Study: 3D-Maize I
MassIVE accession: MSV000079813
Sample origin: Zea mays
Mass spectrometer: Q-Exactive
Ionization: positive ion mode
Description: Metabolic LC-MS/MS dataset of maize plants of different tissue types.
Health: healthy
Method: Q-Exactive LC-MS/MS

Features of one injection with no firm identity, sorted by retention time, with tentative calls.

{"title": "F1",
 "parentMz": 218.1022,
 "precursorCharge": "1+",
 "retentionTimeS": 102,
 "ms2": [[86.0606, 1930, "C4H8NO+ (C5H8O4 lost)"], [87.0446, 5498, "C4H7O2+ (C5H9NO3 lost)"], [98.9759, 1127], [101.0601, 1154, "C5H9O2+ (C4H7NO3 lost)"], [111.0445, 682, "C6H7O2+ (C3H9NO3 lost)"], [116.9876, 1018], [130.0878, 410], [134.9966, 767], [144.0828, 460], [150.0550, 580, "C8H8NO2+ (CH8O3 lost)"], [155.0723, 1371], [158.0812, 10000, "C7H12NO3+ (C2H4O2 lost)"], [158.9965, 908], [159.0847, 868], [172.0970, 1772, "C8H14NO3+ (CH2O2 lost)"], [172.9446, 400], [173.0830, 552], [177.0071, 1234], [178.0498, 3184], [190.9561, 641], [194.9438, 1050]]}
ID: Likely formula C9H15NO5 ([M+H]+, ion C9H16NO5+).

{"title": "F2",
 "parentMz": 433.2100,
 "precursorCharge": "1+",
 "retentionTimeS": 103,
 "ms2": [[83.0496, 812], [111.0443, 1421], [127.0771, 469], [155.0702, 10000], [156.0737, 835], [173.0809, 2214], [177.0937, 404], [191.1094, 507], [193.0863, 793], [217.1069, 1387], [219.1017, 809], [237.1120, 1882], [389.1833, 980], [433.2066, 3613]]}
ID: Fragments with one fitting formula: 111.0443 C6H7O2+, 83.0496 C5H7O+.

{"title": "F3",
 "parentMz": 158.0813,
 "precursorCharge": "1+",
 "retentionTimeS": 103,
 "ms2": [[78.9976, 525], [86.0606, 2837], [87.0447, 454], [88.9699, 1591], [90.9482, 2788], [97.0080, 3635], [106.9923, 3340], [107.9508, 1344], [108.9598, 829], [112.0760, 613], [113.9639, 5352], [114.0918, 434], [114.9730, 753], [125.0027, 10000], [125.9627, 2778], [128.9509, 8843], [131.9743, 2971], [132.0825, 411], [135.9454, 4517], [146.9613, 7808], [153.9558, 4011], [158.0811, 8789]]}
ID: The ion is C7H12NO3+. This ion alone may not settle the call. Some main peaks are unassigned, so the spectrum may be mixed.

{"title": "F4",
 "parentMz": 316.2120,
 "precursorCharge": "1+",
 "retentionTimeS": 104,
 "ms2": [[81.0713, 535], [84.0822, 413], [102.0918, 10000, "C5H12NO+"], [103.0951, 783], [118.0881, 497], [123.1170, 2253], [316.2117, 5537, "C16H30NO5+ precursor"]]}
ID: Tentatively COC(=O)CCC(=O)OCCN1C(C)(C)CC(O)CC1(C)C or a related isomer (C16H29NO5, [M+H]+). This scan alone may not settle the call.
Ranked candidates for C16H29NO5 [M+H]+: COC(=O)CCC(=O)OCCN1C(C)(C)CC(O)CC1(C)C: 29%; C=C(CC(=O)OC)OOCCN1C(C)(C)CC(O)CC1(C)C: 6%; COC(=O)CCC(=O)OCCN1C(C)(C)CCC(O)C1(C)C: 4%; COC(=O)CCC(=O)OC1CC(C)(C)N(CCO)C(C)(C)C1 (in silico): 3%; not listed: 58%

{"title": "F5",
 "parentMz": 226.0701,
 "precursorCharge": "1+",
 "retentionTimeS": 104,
 "ms2": [[85.0299, 1536], [86.0614, 619], [90.9772, 1031], [95.0506, 460], [95.0869, 609], [99.0456, 503], [107.0870, 534], [109.1028, 601], [121.1031, 594], [123.0821, 713], [123.1170, 1454], [125.0963, 2380], [137.0491, 576], [145.1032, 453], [149.0981, 1464], [153.0932, 600], [158.0812, 6836], [159.0870, 602], [163.0289, 491], [163.9425, 518], [165.0421, 1116, "C8H7NO3+•"], [170.0837, 776], [178.0498, 3347, "C9H8NO3+ (CH4O2 lost)"], [180.0655, 5205, "C9H10NO3+ (CH2O2 lost)"], [181.0715, 548], [181.9531, 509], [191.1454, 473], [193.0371, 2045, "C9H7NO4+•"], [207.1412, 486], [208.0604, 10000, "C10H10NO4+ (H2O lost)"], [209.0643, 1196], [209.1534, 718], [226.0728, 446, "C10H12NO5+ precursor"]]}
ID: Likely formula C10H11NO5 ([M+H]+, ion C10H12NO5+).

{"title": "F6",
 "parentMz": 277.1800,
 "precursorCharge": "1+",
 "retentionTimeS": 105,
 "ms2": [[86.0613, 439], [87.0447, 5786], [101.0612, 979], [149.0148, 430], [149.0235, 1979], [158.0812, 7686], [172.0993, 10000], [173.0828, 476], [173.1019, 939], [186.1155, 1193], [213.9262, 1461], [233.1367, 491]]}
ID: Ion formula probably C17H25O3+. Possibly formed in the source. Some main peaks are unassigned, so the spectrum may be mixed.

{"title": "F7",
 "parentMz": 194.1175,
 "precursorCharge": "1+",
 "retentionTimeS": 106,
 "ms2": [[89.0603, 514], [109.9604, 436], [135.0440, 4414, "C8H7O2+ (C3H9N lost)"], [136.0476, 425], [150.0549, 6191, "C8H8NO2+ (C3H8 lost)"], [178.0498, 10000], [194.1175, 8394, "C11H16NO2+ precursor"]]}
ID: The ion is C11H16NO2+.

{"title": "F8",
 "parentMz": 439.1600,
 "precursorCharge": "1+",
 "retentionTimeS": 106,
 "ms2": [[90.9784, 549, "C3NaO2+"], [140.1454, 610], [148.8554, 511], [158.9976, 553], [178.8215, 548], [203.0559, 3342, "C8H11O6+"], [421.1468, 10000, "C19H26NaO9+ (H2O lost)"], [422.1515, 1572], [439.1656, 3586]]}
ID: Likely formula C19H28O10 ([M+Na]+, ion C19H28NaO10+).

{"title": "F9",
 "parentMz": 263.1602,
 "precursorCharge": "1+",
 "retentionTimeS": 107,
 "ms2": [[86.0614, 493], [87.0446, 1471, "C4H7O2+ (C7H16N2O3 lost)"], [158.0811, 10000, "C7H12NO3+ (C4H11NO2 lost)"], [159.0846, 1118], [172.0967, 1809, "C8H14NO3+ (C3H9NO2 lost)"], [218.1022, 437, "C9H16NO5+ (C2H7N lost)"]]}
ID: Ion formula probably C11H23N2O5+.
Ranked candidates: NCCOCCOCCNC(=O)CCCC(=O)O as [M+H]+: 6%; 2-(butanoylamino)-5-ethoxy-5-oxopentanoic acid, CCCC(=O)NC(CCC(=O)OCC)C(=O)O as [M+NH4]+: 6%; not listed: 88%

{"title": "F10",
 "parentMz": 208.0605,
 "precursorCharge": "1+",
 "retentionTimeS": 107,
 "ms2": [[81.0713, 618], [83.0506, 607], [95.0860, 2695], [105.0713, 669], [107.0858, 1128], [109.0663, 681], [119.0858, 852], [121.1013, 1149], [123.0806, 1037], [125.0963, 3135], [131.0872, 649], [133.1026, 743], [137.0472, 3169, "C7H7NO2+•"], [147.1188, 770], [149.0598, 984, "C9H9O2+ (CHNO2 lost)"], [149.0961, 4004], [149.1344, 654], [150.0566, 833], [151.1120, 1603], [153.0915, 1016], [163.0264, 1807, "C8H5NO3+•"], [163.1502, 753], [165.0420, 2605, "C8H7NO3+•"], [168.0317, 1279], [178.0498, 5459, "C9H8NO3+ (CH2O lost)"], [179.0559, 638], [180.0654, 10000, "C9H10NO3+ (CO lost)"], [181.0691, 1021], [183.0525, 1638, "C8H9NO4+•"], [184.9720, 731], [189.1273, 783], [190.0523, 690], [191.1429, 1807], [193.0371, 3318, "C9H7NO4+•"], [203.9411, 737], [208.0603, 5557, "C10H10NO4+ precursor"]]}
ID: Likely formula C10H9NO4 ([M+H]+, ion C10H10NO4+).

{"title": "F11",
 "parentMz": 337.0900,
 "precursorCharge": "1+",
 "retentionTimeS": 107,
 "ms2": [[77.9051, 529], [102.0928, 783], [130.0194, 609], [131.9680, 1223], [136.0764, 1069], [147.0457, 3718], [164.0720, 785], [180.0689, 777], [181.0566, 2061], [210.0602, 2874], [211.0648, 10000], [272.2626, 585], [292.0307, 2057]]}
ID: Ion formula probably C14H18NaO8+. This scan alone may not settle the call. Some main peaks are unassigned, so the spectrum may be mixed.

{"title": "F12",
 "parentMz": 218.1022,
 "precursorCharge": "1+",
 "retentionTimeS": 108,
 "ms2": [[86.0606, 1833, "C4H8NO+ (C5H8O4 lost)"], [87.0446, 5127, "C4H7O2+ (C5H9NO3 lost)"], [98.9768, 792], [101.0602, 605, "C5H9O2+ (C4H7NO3 lost)"], [116.9861, 688], [134.9983, 476], [150.0551, 564, "C8H8NO2+ (CH8O3 lost)"], [155.0702, 726, "C8H11O3+ (CH5NO2 lost)"], [158.0811, 10000, "C7H12NO3+ (C2H4O2 lost)"], [158.9964, 803], [159.0847, 944], [172.0968, 1620, "C8H14NO3+ (CH2O2 lost)"], [173.0831, 410], [177.0071, 749], [178.0498, 2079], [194.9437, 465]]}
ID: Likely formula C9H15NO5 ([M+H]+, ion C9H16NO5+).

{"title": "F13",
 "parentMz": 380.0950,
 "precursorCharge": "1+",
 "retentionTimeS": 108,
 "ms2": [[107.9020, 136], [166.0514, 185], [185.0435, 428, "C6H10NaO5+ (C9H9NO4 lost)"], [218.0457, 1262, "C11H8NO4+ (C4H11NaO5 lost)"], [219.0484, 164], [380.0950, 10000, "C15H19NNaO9+ precursor"]]}
ID: Tentatively HMBOA + O-Hex, COc1ccc2c(c1)OC(OC1OC(CO)C(O)C(O)C1O)C(=O)N2 or a related isomer (C15H19NO9, [M+Na]+).
Ranked candidates for C15H19NO9 [M+Na]+: HMBOA + O-Hex, COc1ccc2c(c1)OC(OC1OC(CO)C(O)C(O)C1O)C(=O)N2: 69%; cyclo-dopa 5-O-glucoside, O=C(O)C1Cc2cc(OC3OC(CO)C(O)C(O)C3O)c(O)cc2N1: 8%; O=C1Nc2ccc(CO)cc2OC1OC1OC(CO)C(O)C(O)C1O: 3%; not listed: 20%

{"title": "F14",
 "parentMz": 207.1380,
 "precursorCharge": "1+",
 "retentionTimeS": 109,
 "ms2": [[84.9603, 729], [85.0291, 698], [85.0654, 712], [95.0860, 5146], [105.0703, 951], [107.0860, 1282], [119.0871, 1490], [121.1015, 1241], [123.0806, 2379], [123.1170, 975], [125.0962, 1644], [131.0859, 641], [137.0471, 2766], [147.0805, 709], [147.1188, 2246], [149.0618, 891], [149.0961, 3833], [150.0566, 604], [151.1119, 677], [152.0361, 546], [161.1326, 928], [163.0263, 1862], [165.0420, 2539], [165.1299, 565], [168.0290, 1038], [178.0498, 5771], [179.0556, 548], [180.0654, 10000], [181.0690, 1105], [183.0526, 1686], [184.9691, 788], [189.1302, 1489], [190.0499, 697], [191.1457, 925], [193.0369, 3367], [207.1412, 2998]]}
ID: The ion is C13H19O2+. This scan alone may not settle the call. Some main peaks are unassigned, so the spectrum may be mixed.

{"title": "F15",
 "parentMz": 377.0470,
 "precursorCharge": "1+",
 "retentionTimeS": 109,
 "ms2": [[118.0875, 1087], [147.0440, 4338, "C9H7O2+"], [169.0260, 4163, "C9H6NaO2+"], [178.0518, 451], [230.9902, 498], [231.0110, 10000, "C6H8NaO8+ (C9H6O2 lost)"], [232.0174, 439]]}
ID: [M+Na]+ of C15H14O10; best candidate, uncertain: O=C(O)CC(O)(C(=O)O)C(OC(=O)C=Cc1ccc(O)cc1)C(=O)O.
Ranked candidates for C15H14O10 [M+Na]+: O=C(O)CC(O)(C(=O)O)C(OC(=O)C=Cc1ccc(O)cc1)C(=O)O: 60%; not listed: 40%
